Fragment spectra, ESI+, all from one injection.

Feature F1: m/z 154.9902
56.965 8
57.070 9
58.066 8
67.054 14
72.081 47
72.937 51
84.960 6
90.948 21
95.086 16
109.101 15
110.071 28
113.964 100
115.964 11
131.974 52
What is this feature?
Reads as iron adduct ion (FeC4H7N2O+). Confidence 0.94. Retention time: 2.9 min.

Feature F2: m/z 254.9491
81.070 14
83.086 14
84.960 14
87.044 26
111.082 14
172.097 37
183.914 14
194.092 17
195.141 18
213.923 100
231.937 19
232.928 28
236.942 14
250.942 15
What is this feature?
Likely inorganic or metal-containing ion. A better scan would help confirm this. Confidence 0.78. Retention time: 2.9 min.

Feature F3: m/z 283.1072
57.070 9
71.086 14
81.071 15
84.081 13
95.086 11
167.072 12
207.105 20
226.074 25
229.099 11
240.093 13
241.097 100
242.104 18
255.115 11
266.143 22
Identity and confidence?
Ion formula probably C16H15N2O3+. This ion alone may not settle the call. Confidence 0.79. Retention time: 2.9 min.
Peak assignments: 242.104 = C14H14N2O2+•; 241.097 = C14H13N2O2+ (loss of C2H2O); 226.074 = C13H10N2O2+•; 207.105 = C15H13N+•; 167.072 = C12H9N+•; 81.071 = C6H9+; 57.070 = C4H9+

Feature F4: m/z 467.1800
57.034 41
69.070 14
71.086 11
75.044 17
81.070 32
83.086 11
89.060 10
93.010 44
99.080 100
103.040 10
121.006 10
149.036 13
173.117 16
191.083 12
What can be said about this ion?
Small ions: 89.060 C4H9O2+, 83.086 C6H11+, 81.070 C6H9+, 75.044 C3H7O2+, 71.086 C5H11+, 69.070 C5H9+, 57.034 C3H5O+. Retention time: 2.9 min.

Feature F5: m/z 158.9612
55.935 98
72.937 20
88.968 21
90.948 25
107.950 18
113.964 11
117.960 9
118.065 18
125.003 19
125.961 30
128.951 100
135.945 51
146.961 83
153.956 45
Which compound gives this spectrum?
Likely inorganic or metal-containing ion. Confidence 0.80. Retention time: 3.0 min.

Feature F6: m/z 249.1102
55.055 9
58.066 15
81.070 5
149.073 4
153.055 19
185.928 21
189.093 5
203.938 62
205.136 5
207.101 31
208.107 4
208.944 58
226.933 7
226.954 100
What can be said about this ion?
Likely inorganic or metal-containing ion. Confidence 0.80. Retention time: 3.0 min.

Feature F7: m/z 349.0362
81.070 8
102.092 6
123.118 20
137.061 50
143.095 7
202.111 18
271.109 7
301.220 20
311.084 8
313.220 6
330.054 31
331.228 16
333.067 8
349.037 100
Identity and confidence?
Ion formula probably C12H14KN4O4S+. A better scan would help confirm this. Retention time: 3.0 min.

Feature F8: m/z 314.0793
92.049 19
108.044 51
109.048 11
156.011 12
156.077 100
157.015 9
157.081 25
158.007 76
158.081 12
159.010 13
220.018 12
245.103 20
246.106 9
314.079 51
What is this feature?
Small ions: 92.049 C6H6N+. Retention time: 3.0 min.

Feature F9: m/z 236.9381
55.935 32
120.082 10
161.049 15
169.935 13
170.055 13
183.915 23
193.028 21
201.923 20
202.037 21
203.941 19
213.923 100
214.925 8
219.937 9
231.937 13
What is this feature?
Likely inorganic or metal-containing ion. Confidence 0.80. Retention time: 3.0 min.

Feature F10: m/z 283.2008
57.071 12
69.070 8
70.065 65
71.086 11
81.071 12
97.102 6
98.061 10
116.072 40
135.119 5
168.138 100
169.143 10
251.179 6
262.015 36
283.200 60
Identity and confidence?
Ion formula probably C15H27N2O3+. A better scan would help confirm this. Confidence 0.74. Retention time: 3.1 min.
Peak assignments: 283.200 = C15H27N2O3+ (precursor); 168.138 = C10H18NO+; 98.061 = C5H8NO+; 97.102 = C7H13+; 81.071 = C6H9+; 71.086 = C5H11+; 70.065 = C4H8N+; 69.070 = C5H9+; 57.071 = C4H9+

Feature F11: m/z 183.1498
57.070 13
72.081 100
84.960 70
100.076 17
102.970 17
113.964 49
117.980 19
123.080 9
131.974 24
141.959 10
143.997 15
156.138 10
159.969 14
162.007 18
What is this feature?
Ion C10H19N2O+, likely [M+H]+ of C10H18N2O; structure open. Much of the strong signal is not assigned to this ion. Retention time: 3.1 min.

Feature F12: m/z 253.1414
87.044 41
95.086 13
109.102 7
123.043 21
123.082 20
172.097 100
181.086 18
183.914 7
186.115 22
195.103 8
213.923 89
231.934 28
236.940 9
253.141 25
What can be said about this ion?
Small ions: 109.102 C8H13+, 95.086 C7H11+, 87.044 C4H7O2+. Retention time: 3.1 min.

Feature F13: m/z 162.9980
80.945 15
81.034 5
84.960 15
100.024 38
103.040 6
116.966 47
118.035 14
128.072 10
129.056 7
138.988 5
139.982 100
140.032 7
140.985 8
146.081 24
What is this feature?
Likely inorganic or metal-containing ion. A better scan would help confirm this. Confidence 0.78. Retention time: 3.1 min.

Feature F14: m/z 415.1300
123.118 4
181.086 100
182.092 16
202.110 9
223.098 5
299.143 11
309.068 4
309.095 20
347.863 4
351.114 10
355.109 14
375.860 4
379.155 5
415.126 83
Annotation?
Losses from the precursor: C2H4O2 to 355.109, CH2O2 + H2O to 351.114. Retention time: 3.1 min.

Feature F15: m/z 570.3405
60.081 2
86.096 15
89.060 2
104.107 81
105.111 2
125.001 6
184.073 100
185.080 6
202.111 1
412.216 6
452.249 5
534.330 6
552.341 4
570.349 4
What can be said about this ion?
Tentatively the lipid LPC 18:1;O3 (C26H52NO10P, [M+H]+). A better scan would help confirm this. Confidence 0.88. Retention time: 3.1 min.
Peak assignments: 184.073 = C5H15NO4P+; 104.107 = C5H14NO+; 86.096 = C5H12N+

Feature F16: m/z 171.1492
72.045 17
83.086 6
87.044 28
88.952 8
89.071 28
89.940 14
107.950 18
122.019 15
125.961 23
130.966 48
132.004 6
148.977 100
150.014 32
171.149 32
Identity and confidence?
Ion formula probably C9H19N2O+. Much of the strong signal is not assigned to this ion. Retention time: 3.1 min.

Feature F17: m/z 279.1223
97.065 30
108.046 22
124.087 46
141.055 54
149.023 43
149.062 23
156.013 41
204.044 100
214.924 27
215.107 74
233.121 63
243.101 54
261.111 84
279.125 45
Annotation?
Ion C15H19O5+, likely [M+H]+ of C15H18O5; structure open. Retention time: 3.2 min.

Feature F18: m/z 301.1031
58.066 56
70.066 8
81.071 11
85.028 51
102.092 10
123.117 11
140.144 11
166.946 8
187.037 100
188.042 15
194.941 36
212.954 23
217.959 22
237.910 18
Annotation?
Ion formula C15H18NaO5+; adduct and structure open. This ion alone may not settle the call. Retention time: 3.2 min.

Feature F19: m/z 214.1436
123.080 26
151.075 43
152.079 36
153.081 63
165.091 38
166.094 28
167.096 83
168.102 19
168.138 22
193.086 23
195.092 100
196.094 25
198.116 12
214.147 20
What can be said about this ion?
Ion formula C11H20NO3+; adduct and structure open. Much of the strong signal is not assigned to this ion. Retention time: 3.2 min.

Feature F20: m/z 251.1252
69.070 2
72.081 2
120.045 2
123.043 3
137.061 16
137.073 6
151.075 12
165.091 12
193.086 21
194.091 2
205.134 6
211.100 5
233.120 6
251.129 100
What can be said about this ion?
Small ions: 72.081 C4H10N+, 69.070 C5H9+. Retention time: 3.2 min.

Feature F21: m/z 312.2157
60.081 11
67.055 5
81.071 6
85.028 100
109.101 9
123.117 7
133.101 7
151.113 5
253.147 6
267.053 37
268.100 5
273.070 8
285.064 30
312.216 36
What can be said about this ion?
Ion formula probably C17H30NO4+. Class: Fatty Acyls. Confidence 0.69. Retention time: 3.2 min.
Peak assignments: 312.216 = C17H30NO4+ (precursor); 133.101 = C10H13+; 123.117 = C9H15+; 109.101 = C8H13+; 85.028 = C4H5O2+; 81.071 = C6H9+; 67.055 = C5H7+; 60.081 = C3H10N+

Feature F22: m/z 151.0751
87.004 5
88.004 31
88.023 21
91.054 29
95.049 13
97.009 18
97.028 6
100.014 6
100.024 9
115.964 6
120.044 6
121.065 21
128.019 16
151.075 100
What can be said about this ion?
Ion formula C9H11O2+; adduct and structure open. Possibly formed in the source. Retention time: 3.2 min.

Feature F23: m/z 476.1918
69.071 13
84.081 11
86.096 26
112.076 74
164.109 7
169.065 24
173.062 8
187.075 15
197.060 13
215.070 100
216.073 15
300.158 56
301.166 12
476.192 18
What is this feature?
Ion C24H30NO9+, likely [M+H]+ of C24H29NO9; structure open. Confidence 0.84. Retention time: 3.2 min.
Peak assignments: 476.192 = C24H30NO9+ (precursor); 301.166 = C18H23NO3+•; 300.158 = C18H22NO3+; 215.070 = C13H11O3+; 197.060 = C13H9O2+; 187.075 = C12H11O2+; 169.065 = C12H9O+; 112.076 = C6H10NO+; 86.096 = C5H12N+; 84.081 = C5H10N+; 69.071 = C5H9+

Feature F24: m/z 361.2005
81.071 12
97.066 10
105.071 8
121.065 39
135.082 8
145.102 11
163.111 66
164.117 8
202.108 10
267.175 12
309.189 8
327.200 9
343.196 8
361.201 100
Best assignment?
Tentatively Cortisone, CC12CCC(=O)C=C1CCC1C2C(=O)CC2(C)C1CCC2(O)C(=O)CO (C21H28O5, [M+H]+). Confidence 0.56. Retention time: 3.3 min.
Peak assignments: 361.201 = C21H29O5+ (precursor); 267.175 = C19H23O+ (loss of C2H6O4); 163.111 = C11H15O+; 145.102 = C11H13+; 121.065 = C8H9O+; 105.071 = C8H9+; 97.066 = C6H9O+; 81.071 = C6H9+
Candidates for C21H28O5 [M+H]+, with the chance of each: Cortisone, CC12CCC(=O)C=C1CCC1C2C(=O)CC2(C)C1CCC2(O)C(=O)CO: 56%; aldosterone hemiacetal, CC12CCC(=O)C=C1CCC1C2C2CC3(C(O)O2)C(C(=O)CO)CCC13: 7%; Cinerin ii, CC=CCC1=C(C)C(OC(=O)C2C(C=C(C)C(=O)OC)C2(C)C)CC1=O: 4%; CC12CCC(=O)C=C1CCC1C2C(=O)CC2(CO)C(C(=O)CO)CCC12 (in silico): 3%; none of these: 30%

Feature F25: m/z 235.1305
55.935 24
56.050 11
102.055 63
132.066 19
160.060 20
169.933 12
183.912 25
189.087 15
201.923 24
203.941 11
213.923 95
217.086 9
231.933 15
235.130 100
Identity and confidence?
Ion formula probably C12H20NaO3+. This ion alone may not settle the call. Much of the strong signal is not assigned to this ion. Retention time: 3.3 min.

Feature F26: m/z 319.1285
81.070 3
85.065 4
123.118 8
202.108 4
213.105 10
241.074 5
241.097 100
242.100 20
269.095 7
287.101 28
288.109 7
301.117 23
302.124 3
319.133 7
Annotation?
Ion C16H19N2O5+, likely [M+H]+ of C16H18N2O5; structure open. Confidence 0.87. Retention time: 3.3 min.
Peak assignments: 301.117 = C16H17N2O4+ (loss of H2O); 287.101 = C15H15N2O4+ (loss of CH4O); 241.097 = C14H13N2O2+ (loss of C2H6O3)

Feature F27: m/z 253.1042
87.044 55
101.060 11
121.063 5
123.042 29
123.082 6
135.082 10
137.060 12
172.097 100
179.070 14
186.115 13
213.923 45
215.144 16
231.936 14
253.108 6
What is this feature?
Ion formula probably C11H18NaO5+. This ion alone may not settle the call. Much of the strong signal is not assigned to this ion. Retention time: 3.3 min.

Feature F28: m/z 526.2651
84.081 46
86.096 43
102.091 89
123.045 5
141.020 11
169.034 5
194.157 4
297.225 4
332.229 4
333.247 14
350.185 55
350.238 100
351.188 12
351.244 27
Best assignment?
Ion formula probably C26H40NO10+. This spectrum alone may not be enough to confirm it. Retention time: 3.3 min.

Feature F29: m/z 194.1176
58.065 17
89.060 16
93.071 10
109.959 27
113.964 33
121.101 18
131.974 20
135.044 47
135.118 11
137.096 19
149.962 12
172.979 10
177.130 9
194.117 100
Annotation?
Ion formula probably C11H16NO2+. Retention time: 3.3 min.

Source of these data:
Sample origin: Homo sapiens
Mass spectrometer: Q Exactive
Preparation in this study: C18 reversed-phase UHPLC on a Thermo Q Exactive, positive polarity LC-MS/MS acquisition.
Method: C18 RP-UHPLC, positive mode, Q Exactive
Material: blood plasma
Project: ONR HumanStudy
Accession: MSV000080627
